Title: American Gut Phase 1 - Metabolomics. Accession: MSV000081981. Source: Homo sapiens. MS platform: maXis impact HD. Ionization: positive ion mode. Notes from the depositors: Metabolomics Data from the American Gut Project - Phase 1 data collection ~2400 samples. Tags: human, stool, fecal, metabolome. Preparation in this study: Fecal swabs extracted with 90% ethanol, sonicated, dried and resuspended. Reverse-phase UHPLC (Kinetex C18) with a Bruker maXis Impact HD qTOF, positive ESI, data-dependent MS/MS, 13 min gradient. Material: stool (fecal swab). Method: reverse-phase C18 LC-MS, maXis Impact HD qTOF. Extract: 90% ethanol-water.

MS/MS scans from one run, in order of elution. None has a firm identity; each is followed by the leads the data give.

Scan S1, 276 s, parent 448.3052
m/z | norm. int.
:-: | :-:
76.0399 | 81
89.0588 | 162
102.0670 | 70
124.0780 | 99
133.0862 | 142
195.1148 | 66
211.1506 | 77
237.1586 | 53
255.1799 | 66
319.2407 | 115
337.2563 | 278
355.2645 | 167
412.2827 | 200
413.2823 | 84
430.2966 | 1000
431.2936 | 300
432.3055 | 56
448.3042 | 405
The ion is C26H42NO5+. This scan alone may not settle the call.

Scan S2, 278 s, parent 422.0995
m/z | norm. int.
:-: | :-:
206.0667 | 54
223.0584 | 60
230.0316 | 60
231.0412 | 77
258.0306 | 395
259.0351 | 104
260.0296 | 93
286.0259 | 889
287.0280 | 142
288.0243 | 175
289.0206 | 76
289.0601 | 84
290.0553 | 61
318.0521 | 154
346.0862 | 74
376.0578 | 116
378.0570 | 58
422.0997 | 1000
Likely O-Des[2-aminoethyl]-O-carboxymethyl dehydroamlodipine, CCOC(=O)c1c(COCC(=O)O)nc(C)c(C(=O)OC)c1-c1ccccc1Cl (C20H20ClNO7, [M+H]+). (p = 0.83).
Annotated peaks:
- m/z 223.0584 C11H11O5+
- m/z 231.0412 C10H12ClO4+
- m/z 258.0306 C14H9ClNO2+
- m/z 260.0296 C10H11ClNO5+
- m/z 286.0259 C15H9ClNO3+
- m/z 288.0243 C11H11ClNO6+
- m/z 289.0601 C16H14ClO3+
- m/z 290.0553 C15H13ClNO3+
- m/z 318.0521 C16H13ClNO4+
- m/z 376.0578 C18H15ClNO6+
- m/z 422.0997 precursor
Candidates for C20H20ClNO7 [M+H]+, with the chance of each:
- 83% O-Des[2-aminoethyl]-O-carboxymethyl dehydroamlodipine, CCOC(=O)c1c(COCC(=O)O)nc(C)c(C(=O)OC)c1-c1ccccc1Cl
- 17% other

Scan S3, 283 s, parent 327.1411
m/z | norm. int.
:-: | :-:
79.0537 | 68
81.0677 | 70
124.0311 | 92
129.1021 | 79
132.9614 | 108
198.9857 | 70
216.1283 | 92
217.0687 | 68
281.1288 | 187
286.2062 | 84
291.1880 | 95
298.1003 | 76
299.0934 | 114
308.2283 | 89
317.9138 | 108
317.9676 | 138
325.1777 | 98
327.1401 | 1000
Low-mass fragments fit 129.1021 C6H13N2O+, 79.0537 C6H7+. No confident formula. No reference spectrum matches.

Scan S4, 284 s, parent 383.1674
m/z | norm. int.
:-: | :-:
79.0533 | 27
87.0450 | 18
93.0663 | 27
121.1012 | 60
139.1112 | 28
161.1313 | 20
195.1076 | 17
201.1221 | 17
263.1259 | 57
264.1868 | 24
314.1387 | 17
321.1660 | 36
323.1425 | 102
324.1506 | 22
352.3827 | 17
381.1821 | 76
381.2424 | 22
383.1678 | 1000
Ion formula probably C17H28NaO8+.

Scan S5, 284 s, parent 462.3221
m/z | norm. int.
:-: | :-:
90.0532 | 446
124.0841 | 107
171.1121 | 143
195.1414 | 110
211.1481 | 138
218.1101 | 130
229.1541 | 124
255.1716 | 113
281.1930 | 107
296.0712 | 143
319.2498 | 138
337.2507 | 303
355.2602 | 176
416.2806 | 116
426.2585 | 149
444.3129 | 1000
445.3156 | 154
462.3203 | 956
Ion formula probably C27H44NO5+.

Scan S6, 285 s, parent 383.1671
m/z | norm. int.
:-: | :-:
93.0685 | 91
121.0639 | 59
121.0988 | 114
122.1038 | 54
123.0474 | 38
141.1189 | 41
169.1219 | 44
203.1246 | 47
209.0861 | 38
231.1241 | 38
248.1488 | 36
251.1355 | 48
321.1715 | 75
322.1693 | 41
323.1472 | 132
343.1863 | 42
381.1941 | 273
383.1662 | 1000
Ion formula probably C17H28NaO8+. This scan alone may not settle the call.

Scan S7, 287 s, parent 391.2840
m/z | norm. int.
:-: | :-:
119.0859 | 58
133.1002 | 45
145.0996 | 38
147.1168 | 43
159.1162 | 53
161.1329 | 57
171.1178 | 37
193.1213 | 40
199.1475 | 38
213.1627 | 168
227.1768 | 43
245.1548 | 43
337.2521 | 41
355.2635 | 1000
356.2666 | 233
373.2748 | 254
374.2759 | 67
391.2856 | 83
The ion is C24H39O4+. This scan alone may not settle the call.

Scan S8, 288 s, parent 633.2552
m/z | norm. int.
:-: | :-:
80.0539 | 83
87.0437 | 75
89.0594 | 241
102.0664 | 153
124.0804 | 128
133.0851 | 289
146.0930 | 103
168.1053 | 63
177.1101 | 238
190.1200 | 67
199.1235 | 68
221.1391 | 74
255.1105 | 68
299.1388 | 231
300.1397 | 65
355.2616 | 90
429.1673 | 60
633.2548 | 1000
Ion formula probably C33H37N4O9+. The call may need more than this one scan. (p = 0.58).
Annotated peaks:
- m/z 87.0437 C4H7O2+
- m/z 102.0664 C3H8N3O+
- m/z 255.1105 C15H15N2O2+
- m/z 299.1388 C17H19N2O3+
- m/z 429.1673 C27H25O5+
- m/z 633.2548 precursor

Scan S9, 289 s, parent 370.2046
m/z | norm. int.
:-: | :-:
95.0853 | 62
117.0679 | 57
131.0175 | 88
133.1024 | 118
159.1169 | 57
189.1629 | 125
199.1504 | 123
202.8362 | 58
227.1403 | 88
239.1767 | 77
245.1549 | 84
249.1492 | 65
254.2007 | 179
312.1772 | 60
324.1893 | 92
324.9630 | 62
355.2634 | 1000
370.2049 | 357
Ion formula probably C19H32NO4S+. This scan alone may not settle the call. Some main peaks are unassigned, so the spectrum may be mixed.

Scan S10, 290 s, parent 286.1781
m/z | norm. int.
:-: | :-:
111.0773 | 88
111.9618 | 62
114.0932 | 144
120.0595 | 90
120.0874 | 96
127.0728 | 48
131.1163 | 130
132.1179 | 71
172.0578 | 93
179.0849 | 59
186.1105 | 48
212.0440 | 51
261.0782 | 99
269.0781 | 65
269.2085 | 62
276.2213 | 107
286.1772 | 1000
Ion formula probably C18H24NO2+. This scan alone may not settle the call.

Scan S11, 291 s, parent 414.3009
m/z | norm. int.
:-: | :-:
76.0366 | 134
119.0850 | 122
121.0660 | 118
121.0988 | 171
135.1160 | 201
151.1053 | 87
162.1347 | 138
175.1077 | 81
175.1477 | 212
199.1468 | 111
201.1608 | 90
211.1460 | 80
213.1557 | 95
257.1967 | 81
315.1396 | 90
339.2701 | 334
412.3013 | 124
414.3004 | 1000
The ion is C26H40NO3+. May be an in-source fragment.

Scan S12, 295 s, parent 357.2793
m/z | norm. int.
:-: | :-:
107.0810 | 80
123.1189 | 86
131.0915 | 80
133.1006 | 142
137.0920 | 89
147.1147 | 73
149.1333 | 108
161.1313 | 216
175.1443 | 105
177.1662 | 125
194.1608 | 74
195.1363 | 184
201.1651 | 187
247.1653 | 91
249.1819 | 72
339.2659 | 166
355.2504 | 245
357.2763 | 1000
The ion is C24H37O2+.

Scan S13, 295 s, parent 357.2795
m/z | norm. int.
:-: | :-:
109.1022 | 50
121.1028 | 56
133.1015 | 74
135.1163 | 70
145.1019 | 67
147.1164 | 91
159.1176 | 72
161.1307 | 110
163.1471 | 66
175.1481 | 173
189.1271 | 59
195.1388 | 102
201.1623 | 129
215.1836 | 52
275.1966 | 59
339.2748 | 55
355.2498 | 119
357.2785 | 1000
Ion formula probably C24H37O2+.

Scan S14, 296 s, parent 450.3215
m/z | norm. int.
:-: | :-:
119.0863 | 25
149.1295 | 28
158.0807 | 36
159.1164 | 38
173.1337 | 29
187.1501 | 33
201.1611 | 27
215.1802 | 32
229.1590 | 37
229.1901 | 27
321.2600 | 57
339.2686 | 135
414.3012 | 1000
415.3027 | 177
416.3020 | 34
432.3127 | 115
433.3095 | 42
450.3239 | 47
The ion is C26H44NO5+. This scan alone may not settle the call.

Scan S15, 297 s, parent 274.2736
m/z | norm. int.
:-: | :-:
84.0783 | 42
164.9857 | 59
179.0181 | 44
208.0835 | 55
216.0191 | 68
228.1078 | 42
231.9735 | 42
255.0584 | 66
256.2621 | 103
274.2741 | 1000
The ion is C16H36NO2+.

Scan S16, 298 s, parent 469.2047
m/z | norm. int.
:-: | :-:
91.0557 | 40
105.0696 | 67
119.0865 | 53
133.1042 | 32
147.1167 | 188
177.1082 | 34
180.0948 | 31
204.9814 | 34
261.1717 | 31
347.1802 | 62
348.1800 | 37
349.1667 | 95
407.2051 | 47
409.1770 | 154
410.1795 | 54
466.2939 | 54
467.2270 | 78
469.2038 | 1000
The ion is C21H34NaO10+. This scan alone may not settle the call.

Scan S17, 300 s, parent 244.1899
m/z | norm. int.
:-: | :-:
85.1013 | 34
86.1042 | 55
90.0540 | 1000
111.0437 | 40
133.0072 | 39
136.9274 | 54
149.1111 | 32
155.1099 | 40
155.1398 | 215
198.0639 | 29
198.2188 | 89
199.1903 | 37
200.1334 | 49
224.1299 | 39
Likely Ala-C10:0, CCCCCCCCCC(=O)NC(C)C(=O)O or a close isomer (C13H25NO3, [M+H]+). (p = 0.73).
Annotated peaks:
- m/z 90.0540 C3H8NO2+
- m/z 111.0437 C6H7O2+
Candidates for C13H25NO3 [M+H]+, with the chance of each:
- 44% Ala-C10:0, CCCCCCCCCC(=O)NC(C)C(=O)O
- 4% 3-(decanoylamino)propanoic acid, CCCCCCCCCC(=O)NCCC(=O)O
- 52% other

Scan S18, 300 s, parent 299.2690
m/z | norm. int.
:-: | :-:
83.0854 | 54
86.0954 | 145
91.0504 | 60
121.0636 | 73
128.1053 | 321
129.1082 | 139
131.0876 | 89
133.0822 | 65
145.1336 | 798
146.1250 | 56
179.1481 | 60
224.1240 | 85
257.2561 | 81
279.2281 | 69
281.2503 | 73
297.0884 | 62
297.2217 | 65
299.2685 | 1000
Likely formula C17H34N2O2 ([M+H]+, ion C17H35N2O2+). (p = 0.80).
Annotated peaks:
- m/z 83.0854 C6H11+
- m/z 86.0954 C5H12N+
- m/z 91.0504 C2H7N2O2+
- m/z 121.0636 C8H9O+
- m/z 128.1053 C7H14NO+
- m/z 145.1336 C7H17N2O+
- m/z 257.2561 C15H33N2O+
- m/z 299.2685 precursor
Candidates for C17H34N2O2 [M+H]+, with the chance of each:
- 12% CCCCCCCCCC(=O)NCCCCCNC(C)=O (in silico)
- 5% N-[(2S)-1-(butylamino)-1-oxopropan-2-yl]decanamide, CCCCCCCCCC(=O)NC(C)C(=O)NCCCC
- 4% N-[5-(hexanoylamino)pentyl]hexanamide, CCCCCC(=O)NCCCCCNC(=O)CCCCC
- 79% other

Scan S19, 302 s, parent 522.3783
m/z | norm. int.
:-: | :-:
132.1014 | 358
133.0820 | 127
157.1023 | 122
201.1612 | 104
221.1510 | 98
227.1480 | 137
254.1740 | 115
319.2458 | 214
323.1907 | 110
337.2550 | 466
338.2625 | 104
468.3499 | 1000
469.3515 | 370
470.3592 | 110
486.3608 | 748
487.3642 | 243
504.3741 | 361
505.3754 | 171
The ion is C30H52NO6+. This scan alone may not settle the call.

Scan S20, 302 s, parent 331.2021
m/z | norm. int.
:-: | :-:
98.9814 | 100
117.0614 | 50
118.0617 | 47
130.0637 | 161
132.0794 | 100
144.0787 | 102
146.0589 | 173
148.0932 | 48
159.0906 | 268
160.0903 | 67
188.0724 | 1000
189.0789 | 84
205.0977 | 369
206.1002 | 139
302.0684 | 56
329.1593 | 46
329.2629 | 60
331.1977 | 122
Low-mass fragments fit 159.0906 C10H11N2+, 132.0794 C9H10N+, 130.0637 C9H8N+. Often a marker: 159.0906 (tryptophan immonium), 130.0637 (indole methylene); isomers are possible. No confident formula. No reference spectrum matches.

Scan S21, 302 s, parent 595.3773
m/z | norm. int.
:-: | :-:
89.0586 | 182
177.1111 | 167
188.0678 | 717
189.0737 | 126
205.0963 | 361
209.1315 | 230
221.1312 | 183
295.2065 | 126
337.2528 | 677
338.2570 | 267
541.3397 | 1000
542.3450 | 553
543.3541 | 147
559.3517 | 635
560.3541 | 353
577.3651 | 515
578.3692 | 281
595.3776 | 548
Losses from the precursor: H2O to 577.3651, 2 H2O to 559.3517. Low-mass fragments fit 89.0586 C4H9O2+. Often a marker: 89.0586 (polyethylene glycol unit); isomers are possible. No confident formula. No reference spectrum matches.

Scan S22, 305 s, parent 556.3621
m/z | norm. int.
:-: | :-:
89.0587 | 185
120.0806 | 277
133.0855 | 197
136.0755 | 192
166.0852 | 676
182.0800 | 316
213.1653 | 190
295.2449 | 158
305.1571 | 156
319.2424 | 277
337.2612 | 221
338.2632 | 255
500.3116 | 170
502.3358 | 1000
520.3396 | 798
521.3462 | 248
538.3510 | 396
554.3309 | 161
The ion is C33H50NO6+. (p = 0.91).
Annotated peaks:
- m/z 120.0806 C8H10N+
- m/z 136.0755 C8H10NO+
- m/z 166.0852 C9H12NO2+
- m/z 182.0800 C9H12NO3+
- m/z 337.2612 C20H35NO3+•
- m/z 520.3396 C33H46NO4+
- m/z 521.3462 C33H47NO4+•
- m/z 538.3510 C33H48NO5+
Candidates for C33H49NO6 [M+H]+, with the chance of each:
- 16% Phe-CA, CC(CCC(=O)NC(Cc1ccccc1)C(=O)O)C1CCC2C3C(O)CC4CC(O)CCC4(C)C3CC(O)C12C
- 8% COC(=O)C(NC(=O)CCC(C)C1CCC2C3C(O)CC4CC(O)CCC4(C)C3CC(O)C12C)c1ccccc1
- 6% CCOC(=O)c1cccc(NC(=O)CCC(C)C2CCC3C4C(O)CC5CC(O)CCC5(C)C4CC(O)C23C)c1
- 3% CCOC(=O)c1ccc(NC(=O)CCC(C)C2CCC3C4C(O)CC5CC(O)CCC5(C)C4CC(O)C23C)cc1
- 67% other

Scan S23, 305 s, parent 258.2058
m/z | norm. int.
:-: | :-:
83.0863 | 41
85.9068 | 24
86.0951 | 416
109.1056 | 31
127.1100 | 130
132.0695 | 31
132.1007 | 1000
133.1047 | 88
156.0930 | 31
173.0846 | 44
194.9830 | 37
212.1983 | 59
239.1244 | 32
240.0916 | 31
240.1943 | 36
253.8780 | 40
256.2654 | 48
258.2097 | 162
Likely formula C14H27NO3 ([M+H]+, ion C14H28NO3+). Class: Carboxylic acids and derivatives. This scan alone may not settle the call. (p = 0.75).
Annotated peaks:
- m/z 86.0951 C5H12N+
- m/z 127.1100 C8H15O+
- m/z 132.1007 C6H14NO2+
Candidates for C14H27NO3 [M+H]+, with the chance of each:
- 26% Leu-C8:0, CCCCCCCC(=O)NC(CC(C)C)C(=O)O
- 74% other

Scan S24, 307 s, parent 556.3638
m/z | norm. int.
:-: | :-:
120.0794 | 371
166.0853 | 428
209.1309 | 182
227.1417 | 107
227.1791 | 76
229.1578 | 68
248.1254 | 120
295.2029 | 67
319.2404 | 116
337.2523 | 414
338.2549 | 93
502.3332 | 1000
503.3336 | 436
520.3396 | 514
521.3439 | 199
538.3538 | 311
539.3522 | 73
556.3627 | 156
The ion is C33H50NO6+. Class: Steroids and steroid derivatives. (p = 1.00).
Annotated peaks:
- m/z 120.0794 C8H10N+
- m/z 166.0853 C9H12NO2+
- m/z 209.1309 C16H17+
- m/z 227.1417 C16H19O+
- m/z 227.1791 C17H23+
- m/z 229.1578 C16H21O+
- m/z 248.1254 C14H18NO3+
- m/z 295.2029 C21H27O+
- m/z 319.2404 C24H31+
- m/z 337.2523 C24H33O+
- m/z 520.3396 C33H46NO4+
- m/z 556.3627 precursor

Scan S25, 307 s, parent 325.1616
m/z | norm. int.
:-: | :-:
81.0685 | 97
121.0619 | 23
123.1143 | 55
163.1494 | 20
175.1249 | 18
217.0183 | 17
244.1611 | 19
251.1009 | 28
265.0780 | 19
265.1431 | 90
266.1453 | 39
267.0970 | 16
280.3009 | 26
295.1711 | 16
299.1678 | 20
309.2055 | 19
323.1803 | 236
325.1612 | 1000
Ion formula probably C15H26NaO6+. This scan alone may not settle the call.
